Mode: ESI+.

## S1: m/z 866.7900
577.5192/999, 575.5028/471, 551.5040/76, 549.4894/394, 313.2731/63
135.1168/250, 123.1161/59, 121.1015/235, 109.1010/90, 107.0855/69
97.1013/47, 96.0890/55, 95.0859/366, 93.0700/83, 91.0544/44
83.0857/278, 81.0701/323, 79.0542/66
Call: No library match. No formula scored well. Fragments with one fitting formula: 135.1168 C10H15+, 121.1015 C9H13+, 109.1010 C8H13+, 107.0855 C8H11+, 95.0859 C7H11+, 93.0700 C7H9+, 83.0857 C6H11+, 81.0701 C6H9+, 79.0542 C6H7+. Eluted at 22.7 min.

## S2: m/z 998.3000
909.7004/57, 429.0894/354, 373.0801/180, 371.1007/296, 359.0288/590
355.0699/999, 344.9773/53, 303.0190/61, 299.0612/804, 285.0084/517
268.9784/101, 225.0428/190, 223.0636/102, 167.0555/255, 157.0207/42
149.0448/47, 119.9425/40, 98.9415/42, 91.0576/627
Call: Likely siloxane background ion. Eluted at 22.6 min.

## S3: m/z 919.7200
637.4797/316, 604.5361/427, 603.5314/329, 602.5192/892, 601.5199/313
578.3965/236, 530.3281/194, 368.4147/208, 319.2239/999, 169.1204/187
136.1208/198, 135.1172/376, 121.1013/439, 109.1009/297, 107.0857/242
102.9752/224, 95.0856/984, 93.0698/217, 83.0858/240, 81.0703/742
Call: Tentative composition C57H100KO6+. Class: Glycerolipids. Another ion of the same compound would help confirm this. Eluted at 22.6 min.
Fragment ions: 637.4797 C36H70KO6+ | 604.5361 C41H73K+• | 602.5192 C41H71K+• | 601.5199 C39H69O4+ | 135.1172 C10H15+ | 121.1013 C9H13+ | 109.1009 C8H13+ | 107.0857 C8H11+ | 95.0856 C7H11+ | 93.0698 C7H9+ | 83.0858 C6H11+ | 81.0703 C6H9+

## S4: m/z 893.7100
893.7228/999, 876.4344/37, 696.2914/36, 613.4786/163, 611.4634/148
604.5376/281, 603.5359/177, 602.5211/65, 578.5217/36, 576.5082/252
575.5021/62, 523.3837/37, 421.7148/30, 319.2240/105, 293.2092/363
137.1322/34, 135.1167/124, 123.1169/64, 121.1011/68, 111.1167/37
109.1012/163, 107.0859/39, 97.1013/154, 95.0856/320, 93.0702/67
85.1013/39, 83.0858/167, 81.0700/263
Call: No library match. No formula scored well. Fragments with one fitting formula: 137.1322 C10H17+, 135.1167 C10H15+, 123.1169 C9H15+, 121.1011 C9H13+, 111.1167 C8H15+, 109.1012 C8H13+, 107.0859 C8H11+, 97.1013 C7H13+, 95.0856 C7H11+, 93.0702 C7H9+, 85.1013 C6H13+, 83.0858 C6H11+, 81.0700 C6H9+. Eluted at 22.6 min.

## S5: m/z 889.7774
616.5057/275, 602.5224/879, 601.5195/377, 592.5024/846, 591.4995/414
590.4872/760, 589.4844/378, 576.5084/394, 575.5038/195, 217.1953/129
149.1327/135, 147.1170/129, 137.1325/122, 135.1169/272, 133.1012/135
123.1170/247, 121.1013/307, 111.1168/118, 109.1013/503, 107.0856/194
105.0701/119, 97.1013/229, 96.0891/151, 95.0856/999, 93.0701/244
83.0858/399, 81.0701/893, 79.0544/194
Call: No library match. No formula scored well. Fragments with one fitting formula: 149.1327 C11H17+, 147.1170 C11H15+, 137.1325 C10H17+, 135.1169 C10H15+, 133.1012 C10H13+, 123.1170 C9H15+, 121.1013 C9H13+, 111.1168 C8H15+, 109.1013 C8H13+, 107.0856 C8H11+, 105.0701 C8H9+, 97.1013 C7H13+, 95.0856 C7H11+, 93.0701 C7H9+, 83.0858 C6H11+, 81.0701 C6H9+, 79.0544 C6H7+. Eluted at 22.6 min.

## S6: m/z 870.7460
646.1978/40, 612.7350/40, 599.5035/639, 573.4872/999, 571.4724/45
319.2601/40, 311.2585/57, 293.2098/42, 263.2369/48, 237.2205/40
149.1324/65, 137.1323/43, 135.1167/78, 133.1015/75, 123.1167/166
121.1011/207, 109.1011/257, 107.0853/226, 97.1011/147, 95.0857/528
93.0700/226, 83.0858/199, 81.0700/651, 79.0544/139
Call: Tentative composition C55H98NO6+. Eluted at 22.2 min.

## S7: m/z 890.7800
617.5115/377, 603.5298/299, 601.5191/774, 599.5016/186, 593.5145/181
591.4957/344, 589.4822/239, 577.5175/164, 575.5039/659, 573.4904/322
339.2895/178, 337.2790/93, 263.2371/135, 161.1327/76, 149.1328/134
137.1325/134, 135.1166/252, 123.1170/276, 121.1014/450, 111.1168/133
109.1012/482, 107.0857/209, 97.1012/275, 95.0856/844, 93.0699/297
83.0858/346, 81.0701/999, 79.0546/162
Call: Tentative composition C55H104NO7+. Eluted at 22.9 min.
Fragment ions: 617.5115 C39H69O5+ | 601.5191 C39H69O4+ | 593.5145 C37H69O5+ | 589.4822 C37H65O5+ | 577.5175 C37H69O4+ | 575.5039 C37H67O4+ | 573.4904 C37H65O4+ | 339.2895 C21H39O3+ | 263.2371 C18H31O+ | 161.1327 C12H17+ | 149.1328 C11H17+ | 137.1325 C10H17+ | 135.1166 C10H15+ | 123.1170 C9H15+ | 121.1014 C9H13+ | 111.1168 C8H15+ | 109.1012 C8H13+ | 107.0857 C8H11+ | 97.1012 C7H13+ | 95.0856 C7H11+ | 93.0699 C7H9+ | 83.0858 C6H11+ | 81.0701 C6H9+ | 79.0546 C6H7+

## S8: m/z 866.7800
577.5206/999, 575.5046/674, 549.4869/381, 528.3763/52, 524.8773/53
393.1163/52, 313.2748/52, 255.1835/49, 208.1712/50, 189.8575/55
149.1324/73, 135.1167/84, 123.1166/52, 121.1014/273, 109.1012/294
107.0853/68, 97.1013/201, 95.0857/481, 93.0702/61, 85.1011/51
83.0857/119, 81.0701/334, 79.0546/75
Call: Tentative composition C53H104NO7+. Eluted at 22.7 min.
Fragment ions: 577.5206 C37H69O4+ | 549.4869 C35H65O4+ | 313.2748 C19H37O3+ | 149.1324 C11H17+ | 135.1167 C10H15+ | 123.1166 C9H15+ | 121.1014 C9H13+ | 109.1012 C8H13+ | 107.0853 C8H11+ | 97.1013 C7H13+ | 95.0857 C7H11+ | 93.0702 C7H9+ | 85.1011 C6H13+ | 83.0857 C6H11+ | 81.0701 C6H9+ | 79.0546 C6H7+

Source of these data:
Organism: Fusarium culmorum
Acquired on: Q-Exactive
Study design: Interaction between the fungus Fusarium culmorum and the bacterium Serratia plymuthica grown on PDA agar plates. Extracts from the interaction zone are compared with the monocultures and the medium alone using untargeted metabolomics.
Preparation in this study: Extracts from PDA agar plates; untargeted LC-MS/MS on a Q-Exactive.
Treatment: monoculture
Medium: PDA agar
Project: Fusarium - Serratia Interaction
MassIVE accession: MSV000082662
